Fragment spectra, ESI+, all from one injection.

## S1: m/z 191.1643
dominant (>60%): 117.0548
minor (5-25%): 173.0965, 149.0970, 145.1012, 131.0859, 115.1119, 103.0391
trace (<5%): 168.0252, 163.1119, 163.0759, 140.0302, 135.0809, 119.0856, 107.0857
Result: Ion formula probably C10H23O3+. Much of the strong signal is not assigned to this ion. Observed at 6.9 min.

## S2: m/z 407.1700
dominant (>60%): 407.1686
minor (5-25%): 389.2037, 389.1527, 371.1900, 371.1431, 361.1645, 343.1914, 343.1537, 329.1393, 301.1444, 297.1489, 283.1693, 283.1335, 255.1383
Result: The ion is C21H27O8+. This scan alone may not settle the call. Confidence 0.94. Observed at 7.0 min.
Fragment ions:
407.1686 = precursor
361.1645 = C20H25O6+
343.1537 = C20H23O5+
329.1393 = C19H21O5+
301.1444 = C18H21O4+
297.1489 = C19H21O3+
283.1693 = C19H23O2+
283.1335 = C18H19O3+
255.1383 = C17H19O2+

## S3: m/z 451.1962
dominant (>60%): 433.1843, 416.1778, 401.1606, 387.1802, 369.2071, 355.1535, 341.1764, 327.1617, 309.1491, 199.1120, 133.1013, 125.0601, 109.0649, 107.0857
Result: Ion C23H31O9+, likely [M+H]+ of C23H30O9; structure open. This scan alone may not settle the call. Confidence 0.74. Observed at 7.0 min.
Fragment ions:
401.1606 = C22H25O7+
387.1802 = C22H27O6+
355.1535 = C21H23O5+
309.1491 = C20H21O3+
199.1120 = C14H15O+
133.1013 = C10H13+
125.0601 = C7H9O2+
109.0649 = C7H9O+
107.0857 = C8H11+

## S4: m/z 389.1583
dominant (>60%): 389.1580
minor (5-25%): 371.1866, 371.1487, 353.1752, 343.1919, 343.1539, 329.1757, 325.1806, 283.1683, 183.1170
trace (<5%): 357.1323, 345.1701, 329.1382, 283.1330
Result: Ion formula probably C19H26NaO7+. Confidence 0.74. Observed at 7.0 min.
Fragment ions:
389.1580 = precursor
357.1323 = C18H22NaO6+
329.1382 = C19H21O5+
283.1683 = C17H24NaO2+
283.1330 = C18H19O3+
183.1170 = C14H15+

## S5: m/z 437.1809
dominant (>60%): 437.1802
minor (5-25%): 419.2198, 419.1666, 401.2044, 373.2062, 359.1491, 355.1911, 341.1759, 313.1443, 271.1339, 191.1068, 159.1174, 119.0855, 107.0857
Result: Ion C22H29O9+, likely [M+H]+ of C22H28O9; structure open. Confidence 0.72. Observed at 7.1 min.
Fragment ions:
437.1802 = precursor
359.1491 = C20H23O6+
341.1759 = C21H25O4+
313.1443 = C19H21O4+
271.1339 = C17H19O3+
191.1068 = C12H15O2+
159.1174 = C12H15+
119.0855 = C9H11+
107.0857 = C8H11+
Chance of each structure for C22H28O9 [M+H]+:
0.20 holocanthone, CC(=O)OC1C(=O)OC2CC3C(C)=CC(=O)C(O)C3(C)C3C4(O)OCC23C1C(C)C4O
0.80 something else

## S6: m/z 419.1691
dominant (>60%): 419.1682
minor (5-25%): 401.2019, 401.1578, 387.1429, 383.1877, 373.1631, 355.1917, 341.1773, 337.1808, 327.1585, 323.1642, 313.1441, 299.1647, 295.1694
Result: Ion formula probably C22H27O8+. This scan alone may not settle the call. Confidence 0.78. Observed at 7.2 min.
Fragment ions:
419.1682 = precursor
323.1642 = C21H23O3+
313.1441 = C19H21O4+
299.1647 = C19H23O3+
295.1694 = C20H23O2+

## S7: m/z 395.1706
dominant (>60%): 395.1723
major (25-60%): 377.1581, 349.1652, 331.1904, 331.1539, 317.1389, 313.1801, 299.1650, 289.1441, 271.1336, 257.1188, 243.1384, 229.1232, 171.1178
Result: Ion C20H27O8+, likely [M+H]+ of C20H26O8; structure open. Confidence 0.95. Observed at 7.2 min.
Fragment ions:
395.1723 = precursor
349.1652 = C19H25O6+
331.1539 = C19H23O5+
317.1389 = C18H21O5+
299.1650 = C19H23O3+
289.1441 = C17H21O4+
271.1336 = C17H19O3+
243.1384 = C16H19O2+
229.1232 = C15H17O2+
171.1178 = C13H15+

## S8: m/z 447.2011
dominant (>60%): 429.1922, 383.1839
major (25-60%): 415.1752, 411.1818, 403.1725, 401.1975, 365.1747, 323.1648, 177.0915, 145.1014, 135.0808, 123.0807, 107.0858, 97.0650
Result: Ion formula probably C24H31O8+. Confidence 0.81. Observed at 7.2 min.
Fragment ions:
429.1922 = C24H29O7+
415.1752 = C23H27O7+
411.1818 = C24H27O6+
401.1975 = C23H29O6+
365.1747 = C23H25O4+
323.1648 = C21H23O3+
177.0915 = C11H13O2+
145.1014 = C11H13+
135.0808 = C9H11O+
123.0807 = C8H11O+
107.0858 = C8H11+
97.0650 = C6H9O+

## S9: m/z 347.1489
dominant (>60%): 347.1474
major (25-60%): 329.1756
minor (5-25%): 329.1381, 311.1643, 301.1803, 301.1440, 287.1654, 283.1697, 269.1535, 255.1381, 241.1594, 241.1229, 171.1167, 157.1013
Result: Ion C19H23O6+, likely [M+H]+ of C19H22O6; structure open. Confidence 0.92. Observed at 7.3 min.
Fragment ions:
347.1474 = precursor
329.1381 = C19H21O5+
301.1440 = C18H21O4+
269.1535 = C18H21O2+
255.1381 = C17H19O2+
241.1594 = C17H21O+
241.1229 = C16H17O2+
171.1167 = C13H15+
157.1013 = C12H13+

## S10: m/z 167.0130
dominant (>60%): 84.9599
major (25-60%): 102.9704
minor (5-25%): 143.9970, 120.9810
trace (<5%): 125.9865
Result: Likely inorganic or metal-containing ion. Confidence 0.80. Observed at 7.3 min.

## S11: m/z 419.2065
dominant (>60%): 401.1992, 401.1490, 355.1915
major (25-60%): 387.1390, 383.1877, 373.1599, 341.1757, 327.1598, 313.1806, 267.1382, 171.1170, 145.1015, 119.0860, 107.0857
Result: Ion formula probably C23H31O7+. Confidence 0.79. Observed at 7.3 min.
Fragment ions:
355.1915 = C22H27O4+
341.1757 = C21H25O4+
327.1598 = C20H23O4+
313.1806 = C20H25O3+
267.1382 = C18H19O2+
171.1170 = C13H15+
145.1015 = C11H13+
119.0860 = C9H11+
107.0857 = C8H11+

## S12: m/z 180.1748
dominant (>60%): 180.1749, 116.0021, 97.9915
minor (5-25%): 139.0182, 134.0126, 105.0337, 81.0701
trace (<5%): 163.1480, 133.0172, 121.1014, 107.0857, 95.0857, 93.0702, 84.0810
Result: The ion is C12H22N+. This scan alone may not settle the call. Much of the strong signal is not assigned to this ion. Observed at 7.4 min.

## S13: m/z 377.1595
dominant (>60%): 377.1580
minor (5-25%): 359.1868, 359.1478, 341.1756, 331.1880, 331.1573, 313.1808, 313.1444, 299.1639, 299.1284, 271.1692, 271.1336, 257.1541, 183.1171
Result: The ion is C20H25O7+. Confidence 1.00. Observed at 7.4 min.
Fragment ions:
377.1580 = precursor
313.1444 = C19H21O4+
299.1639 = C19H23O3+
299.1284 = C18H19O4+
271.1692 = C18H23O2+
271.1336 = C17H19O3+
257.1541 = C17H21O2+
183.1171 = C14H15+

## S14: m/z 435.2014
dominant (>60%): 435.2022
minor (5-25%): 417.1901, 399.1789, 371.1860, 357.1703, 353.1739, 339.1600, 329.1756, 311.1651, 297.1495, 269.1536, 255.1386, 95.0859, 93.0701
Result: Ion C23H31O8+, likely [M+H]+ of C23H30O8; structure open. This scan alone may not settle the call. Confidence 0.77. Observed at 7.4 min.
Fragment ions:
435.2022 = precursor
371.1860 = C22H27O5+
357.1703 = C21H25O5+
339.1600 = C21H23O4+
329.1756 = C20H25O4+
311.1651 = C20H23O3+
297.1495 = C19H21O3+
269.1536 = C18H21O2+
255.1386 = C17H19O2+
95.0859 = C7H11+
93.0701 = C7H9+

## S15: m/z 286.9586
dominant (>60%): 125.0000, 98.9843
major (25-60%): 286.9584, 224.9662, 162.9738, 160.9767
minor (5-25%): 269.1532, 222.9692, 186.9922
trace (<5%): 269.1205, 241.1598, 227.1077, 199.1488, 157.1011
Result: Likely Tris(2-chloroethyl) phosphate, O=P(OCCCl)(OCCCl)OCCCl (C6H12Cl3O4P, [M+H]+). What was isolated is the M+2 isotope of that ion. Confidence 0.77. Observed at 7.4 min.

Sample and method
Source given for the study: environmental samples
Acquired on: Q Exactive
Run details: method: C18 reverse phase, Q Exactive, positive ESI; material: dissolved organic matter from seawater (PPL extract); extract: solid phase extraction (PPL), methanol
Dataset: Lab ETNP 2017 and 2018
